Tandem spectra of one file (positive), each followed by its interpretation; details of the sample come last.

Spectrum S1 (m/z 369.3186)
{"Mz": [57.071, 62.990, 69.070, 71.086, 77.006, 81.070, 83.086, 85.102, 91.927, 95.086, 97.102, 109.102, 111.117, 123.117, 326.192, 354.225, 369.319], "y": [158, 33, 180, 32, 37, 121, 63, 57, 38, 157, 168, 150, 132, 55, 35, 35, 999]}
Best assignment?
Small ions: 109.102 C8H13+, 97.102 C7H13+, 95.086 C7H11+, 69.070 C5H9+, 57.071 C4H9+. Tentative formulas, best first: C23H45OS+ (score 0.47, explains 88%). Elutes at 366 s.

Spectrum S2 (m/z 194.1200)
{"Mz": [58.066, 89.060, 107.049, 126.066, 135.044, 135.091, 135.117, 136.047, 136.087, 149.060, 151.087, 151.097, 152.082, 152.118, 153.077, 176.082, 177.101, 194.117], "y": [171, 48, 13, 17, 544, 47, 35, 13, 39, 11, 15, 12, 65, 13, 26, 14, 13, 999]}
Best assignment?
Likely formula C11H15NO2 ([M+H]+, ion C11H16NO2+). Elutes at 360 s.

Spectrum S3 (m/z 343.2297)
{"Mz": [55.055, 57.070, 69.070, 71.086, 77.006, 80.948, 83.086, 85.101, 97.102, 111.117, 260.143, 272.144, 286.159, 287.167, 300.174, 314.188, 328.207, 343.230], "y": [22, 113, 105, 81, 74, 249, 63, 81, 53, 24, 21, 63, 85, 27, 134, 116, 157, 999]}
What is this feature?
Losses from the precursor: C4H8 to 287.167. Small ions: 85.101 C6H13+, 83.086 C6H11+, 71.086 C5H11+, 69.070 C5H9+, 57.070 C4H9+. Elutes at 357 s.

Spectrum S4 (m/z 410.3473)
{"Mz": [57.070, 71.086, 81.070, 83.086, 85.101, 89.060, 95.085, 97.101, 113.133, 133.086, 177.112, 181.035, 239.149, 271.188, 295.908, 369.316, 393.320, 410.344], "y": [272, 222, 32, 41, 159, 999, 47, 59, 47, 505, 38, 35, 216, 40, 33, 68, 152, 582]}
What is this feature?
Losses from the precursor: NH3 to 393.320. Small ions: 133.086 C6H13O3+, 89.060 C4H9O2+, 85.101 C6H13+, 71.086 C5H11+, 57.070 C4H9+. Commonly read as 133.086 (polyethylene glycol unit), 89.060 (polyethylene glycol unit), though other structures fit. Elutes at 360 s.

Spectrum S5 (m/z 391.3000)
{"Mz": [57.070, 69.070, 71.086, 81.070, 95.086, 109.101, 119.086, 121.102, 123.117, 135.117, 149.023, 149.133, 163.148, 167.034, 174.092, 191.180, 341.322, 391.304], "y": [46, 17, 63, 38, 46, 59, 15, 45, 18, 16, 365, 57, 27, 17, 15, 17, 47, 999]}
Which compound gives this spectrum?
Small ions: 149.133 C11H17+, 109.101 C8H13+, 95.086 C7H11+, 71.086 C5H11+, 57.070 C4H9+. Elutes at 356 s.

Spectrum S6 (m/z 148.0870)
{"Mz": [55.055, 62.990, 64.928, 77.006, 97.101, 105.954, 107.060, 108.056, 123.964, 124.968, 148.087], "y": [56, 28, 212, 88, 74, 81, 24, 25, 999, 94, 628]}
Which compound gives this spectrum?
Tentative composition C8H10N3+. A better scan would help confirm this. Much of the strong signal is not assigned to this ion. Elutes at 360 s.

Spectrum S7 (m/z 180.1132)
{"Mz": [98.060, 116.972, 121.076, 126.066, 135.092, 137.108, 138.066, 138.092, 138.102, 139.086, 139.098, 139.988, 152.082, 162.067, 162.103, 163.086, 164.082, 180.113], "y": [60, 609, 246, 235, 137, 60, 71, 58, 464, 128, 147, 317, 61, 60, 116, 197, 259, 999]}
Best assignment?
Losses from the precursor: NH3 to 163.086, H2O to 162.103, C2H2O to 138.102, CH3NO to 135.092. Tentative composition C9H14N3O+. Elutes at 361 s.

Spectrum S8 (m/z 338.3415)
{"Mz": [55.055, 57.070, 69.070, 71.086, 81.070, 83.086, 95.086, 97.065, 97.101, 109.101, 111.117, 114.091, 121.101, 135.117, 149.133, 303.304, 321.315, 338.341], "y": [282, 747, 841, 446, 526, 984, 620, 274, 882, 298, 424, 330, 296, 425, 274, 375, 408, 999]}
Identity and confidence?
Losses from the precursor: NH3 to 321.315, H2O + NH3 to 303.304. Likely formula C22H43NO ([M+H]+, ion C22H44NO+). Likely class: Fatty Acyls. Elutes at 367 s.

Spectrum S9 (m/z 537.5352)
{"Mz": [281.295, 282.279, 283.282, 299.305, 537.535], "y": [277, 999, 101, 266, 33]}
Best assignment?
[M+H]+ of C34H68N2O2; a weak lead is N-[2-(hexadecanoylamino)ethyl]hexadecanamide, CCCCCCCCCCCCCCCC(=O)NCCNC(=O)CCCCCCCCCCCCCCC or something close to it. Likely class: Fatty Acyls. Elutes at 360 s.
Possible structures for C34H68N2O2 [M+H]+ (probability): N-[2-(hexadecanoylamino)ethyl]hexadecanamide, CCCCCCCCCCCCCCCC(=O)NCCNC(=O)CCCCCCCCCCCCCCC (0.68) | something else (0.32)

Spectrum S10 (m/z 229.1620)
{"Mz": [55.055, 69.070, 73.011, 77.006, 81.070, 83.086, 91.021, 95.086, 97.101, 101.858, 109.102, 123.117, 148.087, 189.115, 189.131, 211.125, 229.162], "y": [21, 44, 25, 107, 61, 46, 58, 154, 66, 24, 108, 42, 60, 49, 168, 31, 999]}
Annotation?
Likely formula C13H24OS ([M+H]+, ion C13H25OS+). A better scan would help confirm this. Elutes at 367 s.

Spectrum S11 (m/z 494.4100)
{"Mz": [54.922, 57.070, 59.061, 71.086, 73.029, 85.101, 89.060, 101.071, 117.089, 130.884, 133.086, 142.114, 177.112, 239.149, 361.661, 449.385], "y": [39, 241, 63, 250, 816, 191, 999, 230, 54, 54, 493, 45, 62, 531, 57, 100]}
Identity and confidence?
Small ions: 101.071 C4H9N2O+, 89.060 C4H9O2+, 73.029 C3H5O2+, 71.086 C5H11+, 57.070 C4H9+. Commonly read as 89.060 (polyethylene glycol unit), though other structures fit. Elutes at 355 s.

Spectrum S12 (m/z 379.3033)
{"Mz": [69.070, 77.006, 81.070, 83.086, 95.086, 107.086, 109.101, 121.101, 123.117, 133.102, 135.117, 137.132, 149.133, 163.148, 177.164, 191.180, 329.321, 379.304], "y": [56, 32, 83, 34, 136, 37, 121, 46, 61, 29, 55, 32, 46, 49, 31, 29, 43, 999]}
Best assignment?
Tentative composition C20H43O6+. This spectrum alone may not be enough to confirm it. Elutes at 358 s.
Possible structures for C20H42O6 [M+H]+ (probability): 2-[2-[2-[2-(2-decoxyethoxy)ethoxy]ethoxy]ethoxy]ethanol, CCCCCCCCCCOCCOCCOCCOCCOCCO (0.17) | something else (0.83)

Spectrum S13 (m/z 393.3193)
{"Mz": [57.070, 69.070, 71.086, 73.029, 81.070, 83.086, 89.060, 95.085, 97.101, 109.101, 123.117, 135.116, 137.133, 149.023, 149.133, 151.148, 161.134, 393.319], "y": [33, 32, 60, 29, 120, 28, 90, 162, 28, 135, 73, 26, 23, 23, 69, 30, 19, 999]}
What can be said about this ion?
Small ions: 123.117 C9H15+, 109.101 C8H13+, 95.085 C7H11+, 89.060 C4H9O2+, 81.070 C6H9+. Commonly read as 89.060 (polyethylene glycol unit), though other structures fit. Tentative formulas, best first: C21H45O6+ (score 0.21, explains 94%). Elutes at 367 s.

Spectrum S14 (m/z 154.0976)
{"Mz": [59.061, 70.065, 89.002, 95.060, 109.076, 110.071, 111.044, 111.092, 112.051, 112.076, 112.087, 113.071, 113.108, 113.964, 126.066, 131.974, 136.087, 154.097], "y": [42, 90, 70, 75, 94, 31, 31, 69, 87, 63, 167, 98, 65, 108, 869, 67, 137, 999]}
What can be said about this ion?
Losses from the precursor: H2O to 136.087, C2H4 to 126.066, C2H2O to 112.087, CH3NO to 109.076. Likely formula C7H11N3O ([M+H]+, ion C7H12N3O+). Elutes at 357 s.
Possible structures for C7H11N3O [M+H]+ (probability): N-Acetylhistamine, CC(=O)NCCc1c[nH]cn1 (0.23) | something else (0.77)

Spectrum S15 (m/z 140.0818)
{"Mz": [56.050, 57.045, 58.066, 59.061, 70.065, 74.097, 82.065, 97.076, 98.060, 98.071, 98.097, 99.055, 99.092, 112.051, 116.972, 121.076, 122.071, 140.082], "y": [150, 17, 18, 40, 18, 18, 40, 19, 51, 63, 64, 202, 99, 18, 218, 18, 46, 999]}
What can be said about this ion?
Losses from the precursor: H2O to 122.071, C2H2O to 98.071. Composition C6H10N3O+; not identified further. Elutes at 363 s.

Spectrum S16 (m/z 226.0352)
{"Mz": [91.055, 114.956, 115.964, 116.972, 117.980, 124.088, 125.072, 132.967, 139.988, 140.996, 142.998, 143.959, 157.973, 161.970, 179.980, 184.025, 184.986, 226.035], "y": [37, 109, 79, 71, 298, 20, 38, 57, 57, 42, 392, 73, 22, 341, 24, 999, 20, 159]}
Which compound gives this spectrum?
Reads as inorganic or metal-containing ion. A better scan would help confirm this. Elutes at 358 s.

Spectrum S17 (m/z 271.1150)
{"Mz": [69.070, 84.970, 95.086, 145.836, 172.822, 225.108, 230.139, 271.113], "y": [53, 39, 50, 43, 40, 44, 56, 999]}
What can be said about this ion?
Reads as inorganic or metal-containing ion. A better scan would help confirm this. Elutes at 362 s.

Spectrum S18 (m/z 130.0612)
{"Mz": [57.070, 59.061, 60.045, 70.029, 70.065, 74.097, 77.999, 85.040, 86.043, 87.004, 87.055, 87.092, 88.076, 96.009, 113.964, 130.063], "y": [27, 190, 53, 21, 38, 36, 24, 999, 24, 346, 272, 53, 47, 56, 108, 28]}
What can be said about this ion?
Losses from the precursor: HNCO to 87.055, CH3NO to 85.040. Likely formula C4H7N3O2 ([M+H]+, ion C4H8N3O2+). Elutes at 361 s.

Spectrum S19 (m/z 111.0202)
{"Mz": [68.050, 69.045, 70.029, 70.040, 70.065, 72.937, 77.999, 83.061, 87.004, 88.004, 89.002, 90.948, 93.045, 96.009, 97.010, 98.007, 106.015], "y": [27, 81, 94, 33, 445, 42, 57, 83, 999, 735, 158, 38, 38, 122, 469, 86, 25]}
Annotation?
Unknown. Elutes at 356 s.

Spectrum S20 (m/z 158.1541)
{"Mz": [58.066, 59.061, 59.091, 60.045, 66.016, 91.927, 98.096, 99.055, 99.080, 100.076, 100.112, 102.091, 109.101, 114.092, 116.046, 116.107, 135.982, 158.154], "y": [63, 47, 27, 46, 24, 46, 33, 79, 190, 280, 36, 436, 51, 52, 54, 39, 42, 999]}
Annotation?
Losses from the precursor: C4H8 to 102.091, C3H9N to 99.080. Composition C9H20NO+; not identified further. Elutes at 362 s.
Possible structures for C9H20NO [M]+ (probability): 4-butyl-4-methylmorpholin-4-ium, CCCC[N+]1(C)CCOCC1 (0.30) | something else (0.70)

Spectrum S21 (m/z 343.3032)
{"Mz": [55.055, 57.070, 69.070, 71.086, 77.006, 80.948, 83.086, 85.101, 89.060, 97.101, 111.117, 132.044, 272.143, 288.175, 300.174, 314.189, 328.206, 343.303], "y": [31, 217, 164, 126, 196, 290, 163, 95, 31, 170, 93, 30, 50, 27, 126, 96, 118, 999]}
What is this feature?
Small ions: 97.101 C7H13+, 83.086 C6H11+, 71.086 C5H11+, 69.070 C5H9+, 57.070 C4H9+. Elutes at 359 s.

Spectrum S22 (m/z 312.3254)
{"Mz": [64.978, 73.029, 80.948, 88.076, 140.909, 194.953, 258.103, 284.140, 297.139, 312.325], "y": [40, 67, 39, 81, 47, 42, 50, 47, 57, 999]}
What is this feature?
Composition C20H42NO+; not identified further. A better scan would help confirm this. Elutes at 356 s.

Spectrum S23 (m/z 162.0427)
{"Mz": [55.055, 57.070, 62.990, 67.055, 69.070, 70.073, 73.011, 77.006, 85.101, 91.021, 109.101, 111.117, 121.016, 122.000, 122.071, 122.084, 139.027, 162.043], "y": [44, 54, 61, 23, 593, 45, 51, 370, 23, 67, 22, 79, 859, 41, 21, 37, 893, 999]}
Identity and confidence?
Likely calcium adduct ion: CaC2H10N4O2+. Elutes at 358 s.

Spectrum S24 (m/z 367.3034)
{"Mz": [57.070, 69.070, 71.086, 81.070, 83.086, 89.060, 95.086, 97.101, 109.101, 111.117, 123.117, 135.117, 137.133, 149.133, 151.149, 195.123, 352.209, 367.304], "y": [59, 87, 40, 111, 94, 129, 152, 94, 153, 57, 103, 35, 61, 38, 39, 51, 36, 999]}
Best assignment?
Small ions: 123.117 C9H15+, 109.101 C8H13+, 95.086 C7H11+, 89.060 C4H9O2+, 81.070 C6H9+. Commonly read as 89.060 (polyethylene glycol unit), though other structures fit. Elutes at 355 s.

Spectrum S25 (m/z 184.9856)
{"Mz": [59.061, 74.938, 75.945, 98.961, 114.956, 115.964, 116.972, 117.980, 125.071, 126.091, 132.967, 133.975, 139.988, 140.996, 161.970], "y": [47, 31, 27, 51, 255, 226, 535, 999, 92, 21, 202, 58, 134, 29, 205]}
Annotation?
Reads as inorganic or metal-containing ion. Elutes at 360 s.

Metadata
Source given for the study: environmental samples
Instrument: Q Exactive
Preparation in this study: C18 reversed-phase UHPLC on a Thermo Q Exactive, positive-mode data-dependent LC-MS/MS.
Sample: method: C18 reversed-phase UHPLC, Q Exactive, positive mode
Data set: EMP 500 Metabolomics
Accession: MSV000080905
